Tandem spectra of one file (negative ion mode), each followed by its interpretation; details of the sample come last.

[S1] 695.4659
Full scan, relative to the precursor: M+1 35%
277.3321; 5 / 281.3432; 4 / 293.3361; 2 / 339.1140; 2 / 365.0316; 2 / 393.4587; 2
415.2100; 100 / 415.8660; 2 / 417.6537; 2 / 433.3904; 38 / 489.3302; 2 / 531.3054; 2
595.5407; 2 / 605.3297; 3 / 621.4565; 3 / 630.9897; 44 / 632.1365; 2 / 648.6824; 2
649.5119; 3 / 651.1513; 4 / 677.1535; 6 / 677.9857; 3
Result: Tentative composition C39H68O8P-. This scan alone may not settle the call. Much of the strong signal is not assigned to this ion. RT = 4366 s Collision energy 35.

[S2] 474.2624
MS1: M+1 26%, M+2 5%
196.0694; 2 / 214.0951; 2 / 277.1678; 100 <C16H23NO3-•>
Result: A weak lead: LPE 18:3, C23H42NO7P, [M-H]-. This scan alone may not settle the call. RT = 4502 s Collision energy 35.

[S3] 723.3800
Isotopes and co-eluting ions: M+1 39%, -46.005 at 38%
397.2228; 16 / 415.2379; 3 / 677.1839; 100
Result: Tentative composition C34H59O16-. Much of the strong signal is not assigned to this ion. RT = 4588 s Collision energy 35.

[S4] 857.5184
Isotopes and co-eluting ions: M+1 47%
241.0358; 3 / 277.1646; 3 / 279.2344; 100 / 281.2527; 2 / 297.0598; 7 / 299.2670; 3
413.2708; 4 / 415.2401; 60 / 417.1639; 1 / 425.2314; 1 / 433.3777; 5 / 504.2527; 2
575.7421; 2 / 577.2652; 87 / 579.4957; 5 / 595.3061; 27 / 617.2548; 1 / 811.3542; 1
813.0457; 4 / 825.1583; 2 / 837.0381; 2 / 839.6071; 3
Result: Tentative composition C45H78O13P-. RT = 5080 s Collision energy 35.

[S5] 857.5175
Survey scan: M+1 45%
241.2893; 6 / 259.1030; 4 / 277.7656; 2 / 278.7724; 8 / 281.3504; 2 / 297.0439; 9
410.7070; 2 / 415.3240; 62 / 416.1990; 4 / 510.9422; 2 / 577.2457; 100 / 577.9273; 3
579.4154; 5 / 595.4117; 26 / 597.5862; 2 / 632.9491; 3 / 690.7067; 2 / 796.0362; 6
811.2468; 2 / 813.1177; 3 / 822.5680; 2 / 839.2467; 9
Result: Tentative composition C45H78O13P-. RT = 4306 s Collision energy 35.

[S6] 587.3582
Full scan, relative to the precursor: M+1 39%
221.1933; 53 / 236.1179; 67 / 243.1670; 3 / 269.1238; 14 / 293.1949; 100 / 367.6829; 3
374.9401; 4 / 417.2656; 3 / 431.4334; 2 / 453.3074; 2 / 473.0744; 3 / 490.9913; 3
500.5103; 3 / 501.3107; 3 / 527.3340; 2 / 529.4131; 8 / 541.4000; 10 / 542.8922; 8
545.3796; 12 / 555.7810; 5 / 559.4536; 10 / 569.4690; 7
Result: Tentative composition C34H51O8-. This scan alone may not settle the call. RT = 4456 s Collision energy 35.

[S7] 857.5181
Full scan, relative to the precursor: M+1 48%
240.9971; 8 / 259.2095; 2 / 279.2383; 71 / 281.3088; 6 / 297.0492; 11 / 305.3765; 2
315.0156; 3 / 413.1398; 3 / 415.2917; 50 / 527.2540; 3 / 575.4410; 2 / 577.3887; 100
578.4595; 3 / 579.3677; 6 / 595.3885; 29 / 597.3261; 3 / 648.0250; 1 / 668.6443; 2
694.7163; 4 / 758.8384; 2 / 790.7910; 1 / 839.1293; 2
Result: Tentative composition C45H78O13P-. RT = 5134 s Collision energy 35.

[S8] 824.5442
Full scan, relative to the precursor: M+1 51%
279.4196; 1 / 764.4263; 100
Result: Tentative composition C45H79NO10P-. This scan alone may not settle the call. Much of the strong signal is not assigned to this ion. RT = 4649 s Collision energy 35.

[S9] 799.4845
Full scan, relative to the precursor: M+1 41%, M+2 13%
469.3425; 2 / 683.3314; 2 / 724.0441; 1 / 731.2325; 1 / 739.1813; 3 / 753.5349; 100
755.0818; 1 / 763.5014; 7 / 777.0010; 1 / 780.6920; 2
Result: Tentative composition C42H71O14-. Much of the strong signal is not assigned to this ion. RT = 4371 s Collision energy 35.

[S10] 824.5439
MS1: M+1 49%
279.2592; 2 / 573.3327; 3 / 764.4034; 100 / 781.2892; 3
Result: Tentative composition C45H79NO10P-. Much of the strong signal is not assigned to this ion. RT = 4425 s Collision energy 35.

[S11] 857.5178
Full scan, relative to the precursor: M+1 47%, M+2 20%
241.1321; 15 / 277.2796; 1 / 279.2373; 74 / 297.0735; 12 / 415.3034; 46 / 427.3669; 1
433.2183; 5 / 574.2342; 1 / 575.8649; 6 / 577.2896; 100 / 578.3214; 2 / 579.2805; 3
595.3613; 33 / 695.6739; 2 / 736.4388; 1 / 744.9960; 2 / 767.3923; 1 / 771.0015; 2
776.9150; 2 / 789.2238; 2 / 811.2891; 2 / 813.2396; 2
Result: Tentative composition C45H78O13P-. RT = 4756 s Collision energy 35.

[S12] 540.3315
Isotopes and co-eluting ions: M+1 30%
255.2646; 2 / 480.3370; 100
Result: Tentative composition C25H51NO9P-. This scan alone may not settle the call. Much of the strong signal is not assigned to this ion. RT = 5109 s Collision energy 35.

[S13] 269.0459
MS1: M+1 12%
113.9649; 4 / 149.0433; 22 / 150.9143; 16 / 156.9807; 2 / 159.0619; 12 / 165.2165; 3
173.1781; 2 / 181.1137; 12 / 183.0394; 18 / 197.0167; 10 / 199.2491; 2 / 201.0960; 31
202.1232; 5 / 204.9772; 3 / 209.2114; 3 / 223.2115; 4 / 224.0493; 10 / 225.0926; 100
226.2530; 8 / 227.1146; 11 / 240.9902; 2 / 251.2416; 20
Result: Tentative composition C15H9O5-. Possibly formed in the source. Much of the strong signal is not assigned to this ion. RT = 4273 s Collision energy 35.

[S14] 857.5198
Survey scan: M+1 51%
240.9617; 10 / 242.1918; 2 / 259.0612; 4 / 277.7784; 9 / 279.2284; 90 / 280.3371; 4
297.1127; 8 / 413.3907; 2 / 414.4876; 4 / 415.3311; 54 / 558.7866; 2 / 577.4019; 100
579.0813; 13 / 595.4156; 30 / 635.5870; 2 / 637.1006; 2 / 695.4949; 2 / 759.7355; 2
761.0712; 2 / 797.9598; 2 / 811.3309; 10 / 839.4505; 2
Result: A weak lead: PI 36:4, C45H79O13P, [M-H]-. RT = 4515 s Collision energy 35.

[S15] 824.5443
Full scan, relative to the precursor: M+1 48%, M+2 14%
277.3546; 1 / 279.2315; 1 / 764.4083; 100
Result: Tentative composition C45H79NO10P-. This scan alone may not settle the call. Much of the strong signal is not assigned to this ion. RT = 4491 s Collision energy 35.

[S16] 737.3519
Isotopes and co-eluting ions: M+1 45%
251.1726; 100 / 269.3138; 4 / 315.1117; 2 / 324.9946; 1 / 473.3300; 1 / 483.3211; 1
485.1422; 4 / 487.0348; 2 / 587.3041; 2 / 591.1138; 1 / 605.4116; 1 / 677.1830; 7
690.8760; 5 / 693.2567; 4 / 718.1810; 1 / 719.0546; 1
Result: Unknown. RT = 4413 s Collision energy 35.

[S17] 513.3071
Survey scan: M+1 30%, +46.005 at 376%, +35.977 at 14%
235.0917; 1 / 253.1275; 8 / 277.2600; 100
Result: Tentative composition C27H45O9-. This ion alone may not settle the call. Much of the strong signal is not assigned to this ion. RT = 4874 s Collision energy 35.

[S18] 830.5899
255.2881; 2 / 283.3260; 1 / 553.4531; 2 / 571.6982; 1 / 575.2585; 2 / 685.6378; 1
770.5439; 100 <C43H79O9P-•> / 784.0306; 3 / 812.6284; 1
Result: A weak lead: PC 36:2, C44H84NO8P, [M+HCOO]-. RT = 5072 s Collision energy 35.

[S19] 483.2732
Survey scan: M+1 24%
152.9957; 100 <C3H6O5P-> / 171.1242; 2 / 227.0879; 50 / 245.1508; 20 / 314.1791; 1 / 391.3246; 2
403.3918; 3 / 425.4773; 3 / 437.0992; 3 / 447.0466; 3 / 447.9956; 3 / 465.0587; 5
Result: C22H44O9P-; most likely C22H45O9P as [M-H]-. No structure assigned. Class: Glycerophospholipids. RT = 4639 s Collision energy 35.

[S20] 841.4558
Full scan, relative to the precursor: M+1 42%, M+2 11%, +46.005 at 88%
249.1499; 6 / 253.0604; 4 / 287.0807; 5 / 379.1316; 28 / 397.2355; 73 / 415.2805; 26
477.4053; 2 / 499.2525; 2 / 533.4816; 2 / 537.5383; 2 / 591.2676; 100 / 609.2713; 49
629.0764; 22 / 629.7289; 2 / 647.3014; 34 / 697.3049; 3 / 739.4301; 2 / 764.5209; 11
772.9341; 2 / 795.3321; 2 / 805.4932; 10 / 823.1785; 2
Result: Tentative composition C43H69O16-. This ion alone may not settle the call. RT = 5114 s Collision energy 35.

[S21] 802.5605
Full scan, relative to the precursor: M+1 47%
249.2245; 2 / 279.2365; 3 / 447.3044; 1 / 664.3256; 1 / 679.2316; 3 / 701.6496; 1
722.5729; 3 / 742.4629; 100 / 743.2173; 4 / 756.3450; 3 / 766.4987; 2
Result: The ion is C43H81NO10P-. Much of the strong signal is not assigned to this ion. RT = 4901 s Collision energy 35.

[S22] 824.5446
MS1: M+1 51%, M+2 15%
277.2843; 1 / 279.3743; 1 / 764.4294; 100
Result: Tentative composition C45H79NO10P-. This scan alone may not settle the call. Much of the strong signal is not assigned to this ion. RT = 5088 s Collision energy 35.

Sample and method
Listed for the study as a whole: Petroselinum crispum, blank sample
Acquired on: LTQ-FT (Thermo Fisher Scientific)
Sample metadata: organism: Petroselinum crispum; treatment: greenhouse grown, 34S labeled; cultivar: Paramount; tissue: shoot
Dataset: LC-MS analysis of parsley
